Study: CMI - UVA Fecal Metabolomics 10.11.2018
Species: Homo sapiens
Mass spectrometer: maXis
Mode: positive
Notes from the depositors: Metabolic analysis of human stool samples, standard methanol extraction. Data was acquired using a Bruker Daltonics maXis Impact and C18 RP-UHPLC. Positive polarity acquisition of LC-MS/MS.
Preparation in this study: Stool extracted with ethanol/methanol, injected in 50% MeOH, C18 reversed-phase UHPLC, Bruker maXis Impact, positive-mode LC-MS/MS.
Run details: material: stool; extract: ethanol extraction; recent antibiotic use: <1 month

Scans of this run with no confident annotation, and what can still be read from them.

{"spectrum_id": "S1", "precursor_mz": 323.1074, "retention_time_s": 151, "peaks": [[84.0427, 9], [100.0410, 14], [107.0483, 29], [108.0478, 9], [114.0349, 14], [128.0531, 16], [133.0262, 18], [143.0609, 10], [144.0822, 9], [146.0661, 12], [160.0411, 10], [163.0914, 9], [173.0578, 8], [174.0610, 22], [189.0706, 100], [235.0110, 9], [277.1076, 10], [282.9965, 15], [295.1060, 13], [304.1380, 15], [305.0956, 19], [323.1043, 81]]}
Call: Small ions: 144.0822 C10H10N+, 143.0609 C9H7N2+.

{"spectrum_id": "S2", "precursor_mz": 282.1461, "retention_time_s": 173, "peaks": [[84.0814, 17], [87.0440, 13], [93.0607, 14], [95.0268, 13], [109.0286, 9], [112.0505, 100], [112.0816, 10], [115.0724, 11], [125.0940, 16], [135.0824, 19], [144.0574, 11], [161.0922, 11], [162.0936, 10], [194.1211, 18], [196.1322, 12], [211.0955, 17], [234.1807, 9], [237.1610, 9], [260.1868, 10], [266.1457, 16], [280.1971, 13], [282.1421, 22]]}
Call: Small ions: 112.0505 C4H6N3O+, 87.0440 C4H7O2+, 84.0814 C5H10N+. Possible markers: 84.0814 (lysine or pipecolate immonium).

{"spectrum_id": "S3", "precursor_mz": 213.0922, "retention_time_s": 181, "peaks": [[128.0629, 4, "C10H8+•"], [129.0703, 6, "C10H9+ (C4H4O2 lost)"], [141.0715, 9, "C11H9+ (C3H4O2 lost)"], [142.0790, 6, "C11H10+•"], [152.0615, 10], [153.0704, 5, "C12H9+ (C2H4O2 lost)"], [154.0777, 4, "C12H10+•"], [157.0677, 4], [163.0564, 3], [165.0699, 17], [166.0775, 3], [169.0658, 7, "C12H9O+ (C2H4O lost)"], [170.0714, 7], [171.0812, 3, "C12H11O+ (C2H2O lost)"], [177.0692, 3], [185.0980, 5, "C13H13O+ (CO lost)"], [194.0736, 8, "C14H10O+•"], [195.0815, 28, "C14H11O+ (H2O lost)"], [196.0885, 4], [197.0593, 5], [198.0698, 5], [213.0925, 100, "precursor"]]}
Call: Ion formula C14H13O2+; adduct and structure open. This scan alone may not settle the call. Estimated probability 0.98.
